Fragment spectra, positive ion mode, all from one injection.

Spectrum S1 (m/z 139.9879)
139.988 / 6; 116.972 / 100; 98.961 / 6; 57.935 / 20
Likely inorganic or metal-containing ion. Confidence 0.80. It comes off at 11.2 min.

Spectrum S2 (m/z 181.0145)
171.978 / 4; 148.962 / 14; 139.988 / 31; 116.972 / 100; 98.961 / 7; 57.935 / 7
Likely inorganic or metal-containing ion. Confidence 0.80. It comes off at 11.5 min.

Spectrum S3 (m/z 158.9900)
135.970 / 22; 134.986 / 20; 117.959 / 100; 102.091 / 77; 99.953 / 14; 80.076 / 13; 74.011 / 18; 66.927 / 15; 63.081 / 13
Likely inorganic or metal-containing ion. Confidence 0.80. It comes off at 11.2 min.

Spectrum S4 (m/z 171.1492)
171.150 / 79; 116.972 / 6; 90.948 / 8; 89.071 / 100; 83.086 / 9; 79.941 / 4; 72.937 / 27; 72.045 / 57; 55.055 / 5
Tentatively 3-Cyclohexyl-1,1-dimethylurea, CN(C)C(=O)NC1CCCCC1 (C9H18N2O, [M+H]+). Confidence 0.58. It comes off at 11.5 min.
Peak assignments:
  55.055 = C4H7+
  72.045 = C3H6NO+ (loss of C6H13N)
  83.086 = C6H11+ (loss of C3H8N2O)
  89.071 = C3H9N2O+ (loss of C6H10)
  171.150 = C9H19N2O+ precursor
Candidates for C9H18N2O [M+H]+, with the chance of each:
  3-Cyclohexyl-1,1-dimethylurea, CN(C)C(=O)NC1CCCCC1: 58%
  something else: 42%

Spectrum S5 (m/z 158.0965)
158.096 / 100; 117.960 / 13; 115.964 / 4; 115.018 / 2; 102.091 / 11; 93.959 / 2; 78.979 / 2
Likely inorganic or metal-containing ion. This scan alone may not settle the call. Confidence 0.78. It comes off at 11.4 min.

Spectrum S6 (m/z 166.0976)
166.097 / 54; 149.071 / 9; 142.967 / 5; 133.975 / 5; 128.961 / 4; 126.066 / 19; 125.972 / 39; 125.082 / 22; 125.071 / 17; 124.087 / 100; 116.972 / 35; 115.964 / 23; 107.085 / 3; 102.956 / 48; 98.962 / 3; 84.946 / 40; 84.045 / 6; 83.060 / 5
Ion C8H12N3O+, likely [M+H]+ of C8H11N3O; structure open. It comes off at 11.5 min.

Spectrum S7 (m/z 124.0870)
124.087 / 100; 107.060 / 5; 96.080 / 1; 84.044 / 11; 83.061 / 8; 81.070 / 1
Ion formula C6H10N3+; adduct and structure open. Confidence 1.00. It comes off at 11.6 min.
Peak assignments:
  83.061 = C4H7N2+ (loss of C2H3N)
  107.060 = C6H7N2+ (loss of NH3)
  124.087 = C6H10N3+ precursor

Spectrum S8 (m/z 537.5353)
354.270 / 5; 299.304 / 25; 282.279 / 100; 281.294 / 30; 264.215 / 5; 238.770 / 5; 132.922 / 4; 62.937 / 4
Likely N-[2-(hexadecanoylamino)ethyl]hexadecanamide, CCCCCCCCCCCCCCCC(=O)NCCNC(=O)CCCCCCCCCCCCCCC or a close isomer (C34H68N2O2, [M+H]+). Class: Fatty Acyls. Confidence 0.72. It comes off at 11.5 min.
Peak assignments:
  281.294 = C18H37N2+
  282.279 = C18H36NO+
Candidates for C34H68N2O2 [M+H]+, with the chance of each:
  N-[2-(hexadecanoylamino)ethyl]hexadecanamide, CCCCCCCCCCCCCCCC(=O)NCCNC(=O)CCCCCCCCCCCCCCC: 72%
  2-hexyl-N-[2-(2-hexyldecanoylamino)ethyl]decanamide, CCCCCCCCC(CCCCCC)C(=O)NCCNC(=O)C(CCCCCC)CCCCCCCC: 4%
  something else: 24%

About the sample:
Source given for the study: C57BL/6N
Acquired on: Q Exactive
Run details: latitude and longitude as deposited: 42.06 N, 87.67 W; material: drinking water; time: post stress; method: C18 reverse phase, positive mode, Q Exactive; extract: methanol-water (1:1)
Data set: ONR Primary - Stool
MassIVE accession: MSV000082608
